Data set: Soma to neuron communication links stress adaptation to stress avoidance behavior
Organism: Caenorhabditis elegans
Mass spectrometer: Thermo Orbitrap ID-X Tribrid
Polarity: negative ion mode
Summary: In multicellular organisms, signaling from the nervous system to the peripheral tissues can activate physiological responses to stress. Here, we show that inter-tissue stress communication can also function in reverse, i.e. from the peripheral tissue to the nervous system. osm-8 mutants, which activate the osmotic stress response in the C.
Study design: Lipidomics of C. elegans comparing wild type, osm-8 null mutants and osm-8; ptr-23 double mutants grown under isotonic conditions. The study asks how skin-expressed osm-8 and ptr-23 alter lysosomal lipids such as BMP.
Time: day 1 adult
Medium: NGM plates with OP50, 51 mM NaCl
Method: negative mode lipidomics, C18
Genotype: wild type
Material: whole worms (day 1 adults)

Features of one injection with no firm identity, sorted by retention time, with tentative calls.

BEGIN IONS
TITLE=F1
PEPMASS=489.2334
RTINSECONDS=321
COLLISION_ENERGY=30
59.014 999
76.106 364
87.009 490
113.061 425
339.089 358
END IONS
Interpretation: Best ion formula, uncertain: C23H37O11-. The spectrum may be mixed.
Annotated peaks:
  59.014: C2H3O2-
  87.009: C3H3O3-
  113.061: C6H9O2-

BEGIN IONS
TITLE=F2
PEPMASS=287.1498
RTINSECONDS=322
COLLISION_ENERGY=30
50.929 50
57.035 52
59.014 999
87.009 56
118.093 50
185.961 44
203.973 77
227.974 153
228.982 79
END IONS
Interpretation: Best ion formula, uncertain: C14H23O6-. The spectrum may be mixed.
Annotated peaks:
  57.035: C3H5O-
  59.014: C2H3O2-
  87.009: C3H3O3-

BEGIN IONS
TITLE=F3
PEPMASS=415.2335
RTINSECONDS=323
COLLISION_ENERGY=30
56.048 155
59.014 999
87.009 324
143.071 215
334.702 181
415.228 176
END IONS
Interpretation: Composition C21H35O8-; not identified further. This scan alone may not settle the call. The spectrum may be mixed.
Annotated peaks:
  59.014: C2H3O2-
  87.009: C3H3O3-
  143.071: C7H11O3-

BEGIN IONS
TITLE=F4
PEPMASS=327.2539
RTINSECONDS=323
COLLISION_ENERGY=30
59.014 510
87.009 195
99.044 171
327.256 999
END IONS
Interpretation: Best ion formula, uncertain: C19H35O4-. The spectrum may be mixed.
Annotated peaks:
  59.014: C2H3O2-
  87.009: C3H3O3-
  99.044: C5H7O2-
  327.256: C19H35O4- precursor

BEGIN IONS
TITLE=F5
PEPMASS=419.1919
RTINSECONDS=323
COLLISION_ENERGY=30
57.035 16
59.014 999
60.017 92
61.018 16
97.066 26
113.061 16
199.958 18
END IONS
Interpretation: Composition C19H31O10-; not identified further. This scan alone may not settle the call. The spectrum may be mixed.
Annotated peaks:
  59.014: C2H3O2-

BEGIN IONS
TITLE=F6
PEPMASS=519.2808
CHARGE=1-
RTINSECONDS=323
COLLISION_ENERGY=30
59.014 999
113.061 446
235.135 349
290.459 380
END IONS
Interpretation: Best ion formula, uncertain: C25H43O11-. This ion alone may not settle the call. The spectrum may be mixed.
Annotated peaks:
  59.014: C2H3O2-
  113.061: C6H9O2-
  235.135: C14H19O3-

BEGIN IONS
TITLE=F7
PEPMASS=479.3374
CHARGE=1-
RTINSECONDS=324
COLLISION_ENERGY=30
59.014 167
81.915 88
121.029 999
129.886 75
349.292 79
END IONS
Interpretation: Best ion formula, uncertain: C28H47O6-.
Annotated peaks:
  59.014: C2H3O2-
  121.029: C7H5O2-

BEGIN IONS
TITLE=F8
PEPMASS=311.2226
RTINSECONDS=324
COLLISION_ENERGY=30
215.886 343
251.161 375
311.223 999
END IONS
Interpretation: Best ion formula, uncertain: C18H31O4-. This scan alone may not settle the call. The spectrum may be mixed.

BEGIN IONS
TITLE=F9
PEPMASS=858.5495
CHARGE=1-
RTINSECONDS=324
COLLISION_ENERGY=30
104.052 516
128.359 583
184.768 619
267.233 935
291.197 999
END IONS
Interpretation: Best ion formula, uncertain: C45H81NO12P-.
Annotated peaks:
  267.233: C17H31O2-
  291.197: C18H27O3-

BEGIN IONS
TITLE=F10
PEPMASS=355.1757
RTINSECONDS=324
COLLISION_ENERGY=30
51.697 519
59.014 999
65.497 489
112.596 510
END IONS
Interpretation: Best ion formula, uncertain: C18H27O7-. This scan alone may not settle the call. The spectrum may be mixed.

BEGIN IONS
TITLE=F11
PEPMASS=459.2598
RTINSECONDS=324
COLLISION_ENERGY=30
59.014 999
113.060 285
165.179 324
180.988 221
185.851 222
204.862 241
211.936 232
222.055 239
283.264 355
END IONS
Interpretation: Best ion formula, uncertain: C23H39O9-. This scan alone may not settle the call. The spectrum may be mixed.
Annotated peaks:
  59.014: C2H3O2-
  113.060: C6H9O2-
  283.264: C18H35O2- loss of C5H4O7

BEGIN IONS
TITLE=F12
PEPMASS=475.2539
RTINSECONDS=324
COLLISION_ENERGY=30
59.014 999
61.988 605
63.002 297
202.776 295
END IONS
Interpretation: Best ion formula, uncertain: C23H39O10-. The spectrum may be mixed.

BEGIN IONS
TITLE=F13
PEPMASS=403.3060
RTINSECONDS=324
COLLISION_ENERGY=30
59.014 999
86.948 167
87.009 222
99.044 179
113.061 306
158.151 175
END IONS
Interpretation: Best ion formula, uncertain: C22H43O6-. This scan alone may not settle the call. The spectrum may be mixed.
Annotated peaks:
  59.014: C2H3O2-
  87.009: C3H3O3-
  99.044: C5H7O2-
  113.061: C6H9O2-

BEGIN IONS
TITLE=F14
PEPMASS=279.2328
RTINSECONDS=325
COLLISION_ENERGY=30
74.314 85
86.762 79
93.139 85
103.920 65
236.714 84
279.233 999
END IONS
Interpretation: Best ion formula, uncertain: C18H31O2-. This scan alone may not settle the call.

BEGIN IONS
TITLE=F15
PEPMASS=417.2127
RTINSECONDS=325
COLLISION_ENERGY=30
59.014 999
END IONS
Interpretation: Composition C20H33O9-; not identified further. This scan alone may not settle the call. The spectrum may be mixed.
Annotated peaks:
  59.014: C2H3O2-

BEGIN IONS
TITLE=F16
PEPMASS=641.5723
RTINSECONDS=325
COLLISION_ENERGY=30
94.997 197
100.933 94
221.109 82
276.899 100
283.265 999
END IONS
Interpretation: Best ion formula, uncertain: C39H77O6-.
Annotated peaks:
  283.265: C18H35O2-

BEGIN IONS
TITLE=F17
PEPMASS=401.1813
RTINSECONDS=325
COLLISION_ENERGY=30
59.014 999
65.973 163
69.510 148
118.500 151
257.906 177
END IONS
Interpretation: Best ion formula, uncertain: C19H29O9-. This scan alone may not settle the call. The spectrum may be mixed.
Annotated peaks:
  59.014: C2H3O2-

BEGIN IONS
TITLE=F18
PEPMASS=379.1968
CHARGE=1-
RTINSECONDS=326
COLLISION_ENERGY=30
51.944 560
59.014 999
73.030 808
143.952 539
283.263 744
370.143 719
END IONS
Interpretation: Best ion formula, uncertain: C17H31O9-. This scan alone may not settle the call. Some main peaks are unassigned, so the spectrum may be mixed.

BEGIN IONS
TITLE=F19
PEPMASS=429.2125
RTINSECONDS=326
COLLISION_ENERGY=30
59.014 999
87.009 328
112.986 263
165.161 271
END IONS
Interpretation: Composition C21H33O9-; not identified further. This scan alone may not settle the call. The spectrum may be mixed.
Annotated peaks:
  59.014: C2H3O2-
  87.009: C3H3O3-

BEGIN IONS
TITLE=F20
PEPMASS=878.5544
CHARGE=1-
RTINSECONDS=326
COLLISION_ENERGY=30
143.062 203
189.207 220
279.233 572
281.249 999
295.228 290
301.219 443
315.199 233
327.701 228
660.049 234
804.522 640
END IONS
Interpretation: Ion C48H81NO11P-, likely [M+CH3COO]- of C46H78NO9P; structure open.
Annotated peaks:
  279.233: C18H31O2-
  281.249: C18H33O2-
  295.228: C18H31O3-
  315.199: C23H25N-•

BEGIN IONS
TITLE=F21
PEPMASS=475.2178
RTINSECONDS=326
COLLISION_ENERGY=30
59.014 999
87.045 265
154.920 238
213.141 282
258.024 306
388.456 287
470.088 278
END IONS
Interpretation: Best ion formula, uncertain: C22H35O11-. This ion alone may not settle the call. The spectrum may be mixed.

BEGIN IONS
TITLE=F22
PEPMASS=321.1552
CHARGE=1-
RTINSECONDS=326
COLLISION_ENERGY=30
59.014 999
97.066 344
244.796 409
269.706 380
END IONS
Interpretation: Best ion formula, uncertain: C14H25O8-.
Annotated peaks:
  59.014: C2H3O2-
  97.066: C6H9O-

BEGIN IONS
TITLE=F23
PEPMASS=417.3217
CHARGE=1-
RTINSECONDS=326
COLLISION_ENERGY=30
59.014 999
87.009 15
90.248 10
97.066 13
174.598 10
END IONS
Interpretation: Composition C23H45O6-; not identified further.
Annotated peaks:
  59.014: C2H3O2-

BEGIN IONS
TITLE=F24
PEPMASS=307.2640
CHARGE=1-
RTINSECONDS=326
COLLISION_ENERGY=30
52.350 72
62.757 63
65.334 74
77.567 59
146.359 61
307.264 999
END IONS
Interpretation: Best ion formula, uncertain: C20H35O2-. This ion alone may not settle the call.

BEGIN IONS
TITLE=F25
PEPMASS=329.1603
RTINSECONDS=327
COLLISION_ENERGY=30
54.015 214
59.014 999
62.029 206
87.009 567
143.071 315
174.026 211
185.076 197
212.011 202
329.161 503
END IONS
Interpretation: Best ion formula, uncertain: C16H25O7-. This scan alone may not settle the call.
Annotated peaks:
  59.014: C2H3O2-
  87.009: C3H3O3-
  143.071: C7H11O3- loss of C9H14O4
  329.161: C16H25O7- precursor

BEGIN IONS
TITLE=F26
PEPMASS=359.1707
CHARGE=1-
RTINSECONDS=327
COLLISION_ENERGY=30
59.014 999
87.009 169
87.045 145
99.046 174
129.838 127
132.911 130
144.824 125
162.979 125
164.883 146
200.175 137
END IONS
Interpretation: Best ion formula, uncertain: C17H27O8-. The spectrum may be mixed.
Annotated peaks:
  59.014: C2H3O2-
  87.009: C3H3O3-
  87.045: C4H7O2-
  99.046: C5H7O2-

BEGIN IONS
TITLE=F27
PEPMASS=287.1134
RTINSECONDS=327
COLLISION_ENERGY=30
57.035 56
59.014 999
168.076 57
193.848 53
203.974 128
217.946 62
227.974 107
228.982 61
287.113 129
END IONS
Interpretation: Best ion formula, uncertain: C13H19O7-.
Annotated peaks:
  57.035: C3H5O-
  59.014: C2H3O2-
  287.113: C13H19O7- precursor

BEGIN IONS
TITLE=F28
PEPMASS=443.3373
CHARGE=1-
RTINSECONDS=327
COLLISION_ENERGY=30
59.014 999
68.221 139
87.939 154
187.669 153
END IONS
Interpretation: Best ion formula, uncertain: C25H47O6-. This scan alone may not settle the call. The spectrum may be mixed.
Annotated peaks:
  59.014: C2H3O2-

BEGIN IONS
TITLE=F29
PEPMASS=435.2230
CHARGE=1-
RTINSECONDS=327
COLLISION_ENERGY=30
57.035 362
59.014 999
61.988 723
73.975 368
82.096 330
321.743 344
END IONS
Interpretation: Best ion formula, uncertain: C20H35O10-. This scan alone may not settle the call. Some main peaks are unassigned, so the spectrum may be mixed.

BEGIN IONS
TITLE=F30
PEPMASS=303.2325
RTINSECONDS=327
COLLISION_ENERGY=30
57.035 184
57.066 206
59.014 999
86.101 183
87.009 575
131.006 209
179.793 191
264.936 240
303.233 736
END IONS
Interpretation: Best ion formula, uncertain: C20H31O2-. The spectrum may be mixed.
